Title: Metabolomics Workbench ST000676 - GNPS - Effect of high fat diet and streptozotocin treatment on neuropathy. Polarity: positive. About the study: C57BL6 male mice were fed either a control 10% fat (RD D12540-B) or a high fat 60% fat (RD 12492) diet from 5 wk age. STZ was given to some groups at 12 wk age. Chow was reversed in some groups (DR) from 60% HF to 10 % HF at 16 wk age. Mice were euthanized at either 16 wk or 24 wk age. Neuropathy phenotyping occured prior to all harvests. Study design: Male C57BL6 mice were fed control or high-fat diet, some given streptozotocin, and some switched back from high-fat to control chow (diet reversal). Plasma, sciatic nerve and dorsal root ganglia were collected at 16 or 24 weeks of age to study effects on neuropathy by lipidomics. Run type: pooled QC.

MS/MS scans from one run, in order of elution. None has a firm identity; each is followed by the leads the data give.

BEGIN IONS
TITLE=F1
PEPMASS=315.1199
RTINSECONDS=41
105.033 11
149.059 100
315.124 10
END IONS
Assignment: Candidate ion formulas, none certain: C13H19N2O7+ (80% of fragment height). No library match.

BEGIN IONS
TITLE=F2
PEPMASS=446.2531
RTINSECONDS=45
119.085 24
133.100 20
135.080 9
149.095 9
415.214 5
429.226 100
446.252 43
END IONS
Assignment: Neutral losses: NH3 to 429.226. Candidate ion formulas, none certain: C25H36NO6+ (81% of fragment height). Top candidate: [M+NH4]+ of C25H32O6. Assuming C25H36NO6+: assigned ions: 429.226 C25H33O6+, 415.214 C24H31O6+, 149.095 C10H13O+, 135.080 C9H11O+, 133.100 C10H13+, 119.085 C9H11+. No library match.

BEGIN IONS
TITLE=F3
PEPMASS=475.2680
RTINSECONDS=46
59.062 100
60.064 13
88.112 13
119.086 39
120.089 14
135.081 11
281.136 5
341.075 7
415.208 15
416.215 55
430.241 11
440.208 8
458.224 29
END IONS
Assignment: Fragments with one fitting formula: 119.086 C9H11+, 88.112 C5H14N+. Formula: undetermined. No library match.

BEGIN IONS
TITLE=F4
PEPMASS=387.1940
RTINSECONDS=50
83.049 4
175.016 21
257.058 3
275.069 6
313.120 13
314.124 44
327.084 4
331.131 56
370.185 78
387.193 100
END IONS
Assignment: Ion formula probably C21H27N2O5+. This scan alone may not settle the call.

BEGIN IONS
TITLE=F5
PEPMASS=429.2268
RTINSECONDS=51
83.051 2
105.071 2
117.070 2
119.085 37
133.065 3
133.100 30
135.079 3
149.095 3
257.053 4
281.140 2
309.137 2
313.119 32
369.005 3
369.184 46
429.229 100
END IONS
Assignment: Ion C25H33O6+, likely [M+H]+ of C25H32O6; structure open.

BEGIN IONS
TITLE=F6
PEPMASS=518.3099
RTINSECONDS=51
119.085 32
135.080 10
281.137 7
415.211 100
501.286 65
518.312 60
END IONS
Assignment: Candidate ion formulas, none certain: C27H45NNaO7+ (87% of fragment height). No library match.

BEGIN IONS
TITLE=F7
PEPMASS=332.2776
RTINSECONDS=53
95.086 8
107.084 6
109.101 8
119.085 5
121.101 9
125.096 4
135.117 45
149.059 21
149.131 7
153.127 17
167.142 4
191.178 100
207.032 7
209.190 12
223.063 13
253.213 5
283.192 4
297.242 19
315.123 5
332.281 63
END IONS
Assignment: Ion C18H38NO4+, likely [M+NH4]+ of C18H34O4; structure open.

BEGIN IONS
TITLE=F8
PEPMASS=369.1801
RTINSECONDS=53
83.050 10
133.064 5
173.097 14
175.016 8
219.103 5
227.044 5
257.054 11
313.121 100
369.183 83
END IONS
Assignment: Ion formula probably C21H25N2O4+.

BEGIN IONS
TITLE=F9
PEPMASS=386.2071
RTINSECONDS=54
83.049 6 C5H7O+
133.065 9 C9H9O+
145.101 5 C11H13+
173.095 7
201.126 4 C14H17O+
257.057 7 C11H14O5P+
313.120 79 C15H22O5P+
369.182 100 C19H30O5P+
386.211 24 C19H33NO5P+ precursor
END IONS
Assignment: Ion formula probably C19H33NO5P+. Confidence 0.57.

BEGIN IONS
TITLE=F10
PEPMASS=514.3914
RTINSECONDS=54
88.112 2
89.060 4 C4H9O2+
100.112 28
119.085 12 C9H11+
133.086 6 C6H13O3+
135.083 3
156.138 2 C9H18NO+
177.111 3 C8H17O4+
221.140 2
245.039 3
281.141 3
320.085 3
371.227 14 C16H35O9+
380.103 2
413.201 6
415.206 31
454.161 20
456.284 6
461.360 2
497.254 3
497.366 26 C25H53O9+
514.393 100 C25H56NO9+ precursor
END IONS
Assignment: Ion formula probably C25H56NO9+. Confidence 0.81.

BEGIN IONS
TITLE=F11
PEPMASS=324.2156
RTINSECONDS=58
131.082 6
145.104 8
149.023 66 C8H5O3+
205.085 17
217.121 7
223.173 5
230.245 3
261.230 5
279.095 10
279.161 56 C16H23O4+
279.193 8
306.253 3
307.180 15
307.228 3
307.245 3
324.218 100 C18H30NO4+ precursor
END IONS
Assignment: Ion formula probably C18H30NO4+. This scan alone may not settle the call. Confidence 0.88.

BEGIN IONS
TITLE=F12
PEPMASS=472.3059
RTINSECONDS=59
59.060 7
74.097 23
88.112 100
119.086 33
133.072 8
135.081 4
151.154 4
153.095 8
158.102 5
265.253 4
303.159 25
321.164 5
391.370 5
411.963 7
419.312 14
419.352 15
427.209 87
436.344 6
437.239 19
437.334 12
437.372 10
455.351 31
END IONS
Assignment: Fragments with one fitting formula: 119.086 C9H11+, 88.112 C5H14N+, 74.097 C4H12N+, 59.060 C2H7N2+. Formula: undetermined. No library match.

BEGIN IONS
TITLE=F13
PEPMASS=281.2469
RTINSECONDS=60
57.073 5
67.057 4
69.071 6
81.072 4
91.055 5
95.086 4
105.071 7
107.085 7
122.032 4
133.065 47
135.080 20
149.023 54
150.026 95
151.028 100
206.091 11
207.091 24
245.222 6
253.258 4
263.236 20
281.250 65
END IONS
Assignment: Neutral losses: H2O to 263.236. Fragments with one fitting formula: 107.085 C8H11+, 69.071 C5H9+. Formula: undetermined. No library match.

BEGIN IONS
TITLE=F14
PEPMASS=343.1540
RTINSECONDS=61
105.034 23 C7H5O+
163.075 100 C10H11O2+
302.147 9
343.151 18 C20H23O5+ precursor
END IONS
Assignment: [M+H]+ of C20H22O5; best candidate, uncertain: Di(propylene glycol) dibenzoate, CC(COCC(C)OC(=O)c1ccccc1)OC(=O)c1ccccc1. Confidence 0.69.
Possible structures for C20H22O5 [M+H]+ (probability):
- Di(propylene glycol) dibenzoate, CC(COCC(C)OC(=O)c1ccccc1)OC(=O)c1ccccc1: 0.69
- 2-(2-benzoyloxypropoxy)propyl benzoate, CC(COC(=O)c1ccccc1)OCC(C)OC(=O)c1ccccc1: 0.09
- 3-(3-benzoyloxypropoxy)propyl benzoate, O=C(OCCCOCCCOC(=O)c1ccccc1)c1ccccc1: 0.08
- 2-(1-benzoyloxypropan-2-yloxy)propyl benzoate, CC(COC(=O)c1ccccc1)OC(C)COC(=O)c1ccccc1: 0.08
- not listed: 0.06

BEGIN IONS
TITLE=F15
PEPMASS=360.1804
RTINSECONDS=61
105.034 17 C7H5O+
163.075 100 C10H11O2+
343.154 23 C20H23O5+
360.180 7 C20H26NO5+ precursor
END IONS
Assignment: Tentatively Di(propylene glycol) dibenzoate, CC(COCC(C)OC(=O)c1ccccc1)OC(=O)c1ccccc1 or a related isomer (C20H22O5, [M+NH4]+). Confidence 0.58.
Possible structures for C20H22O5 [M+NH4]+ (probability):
- Di(propylene glycol) dibenzoate, CC(COCC(C)OC(=O)c1ccccc1)OC(=O)c1ccccc1: 0.40
- 3-(3-benzoyloxypropoxy)propyl benzoate, O=C(OCCCOCCCOC(=O)c1ccccc1)c1ccccc1: 0.08
- 2-(2-benzoyloxypropoxy)propyl benzoate, CC(COC(=O)c1ccccc1)OCC(C)OC(=O)c1ccccc1: 0.04
- 2-(1-benzoyloxypropan-2-yloxy)propyl benzoate, CC(COC(=O)c1ccccc1)OC(C)COC(=O)c1ccccc1: 0.03
- not listed: 0.45

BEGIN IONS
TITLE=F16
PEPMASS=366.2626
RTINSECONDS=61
88.113 100 C5H14N+
279.094 5
366.266 26 C21H36NO4+ precursor
END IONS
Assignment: Ion formula probably C21H36NO4+. Confidence 0.85.

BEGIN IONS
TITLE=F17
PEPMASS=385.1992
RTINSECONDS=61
133.065 100 C9H9O+
235.133 12 C14H19O3+
251.127 51 C14H19O4+
265.144 4 C15H21O4+
324.989 5
350.280 6
367.186 8
385.203 22 C23H29O5+ precursor
END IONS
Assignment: Ion C23H29O5+, likely [M+H]+ of C23H28O5; structure open. Confidence 0.84.

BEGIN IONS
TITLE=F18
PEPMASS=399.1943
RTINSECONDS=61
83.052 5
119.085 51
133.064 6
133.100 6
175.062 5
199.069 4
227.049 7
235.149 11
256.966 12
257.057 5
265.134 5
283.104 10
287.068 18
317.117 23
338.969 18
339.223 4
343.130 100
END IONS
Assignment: Neutral losses: C4H8 to 343.130. Fragments with one fitting formula: 119.085 C9H11+. Formula: undetermined. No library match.

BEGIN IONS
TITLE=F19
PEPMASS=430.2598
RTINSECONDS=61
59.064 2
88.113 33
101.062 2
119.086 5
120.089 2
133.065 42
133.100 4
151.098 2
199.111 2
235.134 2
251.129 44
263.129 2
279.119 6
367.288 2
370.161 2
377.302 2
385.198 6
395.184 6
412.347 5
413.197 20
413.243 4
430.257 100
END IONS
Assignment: Fragments with one fitting formula: 119.086 C9H11+, 88.113 C5H14N+. Candidate ion formulas, none certain: C25H36NO5+ (53% of fragment height). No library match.

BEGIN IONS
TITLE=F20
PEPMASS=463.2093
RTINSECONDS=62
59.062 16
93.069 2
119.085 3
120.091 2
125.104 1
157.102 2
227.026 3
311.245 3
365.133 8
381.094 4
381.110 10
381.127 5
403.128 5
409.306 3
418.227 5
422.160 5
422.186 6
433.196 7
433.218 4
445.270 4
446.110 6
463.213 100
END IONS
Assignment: Fragments with one fitting formula: 157.102 C12H13+, 119.085 C9H11+. Formula: undetermined. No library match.

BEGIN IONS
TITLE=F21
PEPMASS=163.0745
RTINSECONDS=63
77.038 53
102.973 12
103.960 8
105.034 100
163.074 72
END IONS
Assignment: Candidate ion formulas, none certain: C10H11O2+ (68% of fragment height). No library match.

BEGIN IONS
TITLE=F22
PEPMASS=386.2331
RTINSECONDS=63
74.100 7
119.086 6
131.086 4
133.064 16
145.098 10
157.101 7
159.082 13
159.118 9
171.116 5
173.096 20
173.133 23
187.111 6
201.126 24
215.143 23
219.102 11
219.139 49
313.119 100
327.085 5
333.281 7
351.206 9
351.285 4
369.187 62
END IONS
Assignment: Fragments with one fitting formula: 173.133 C13H17+, 119.086 C9H11+. Formula: undetermined. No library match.
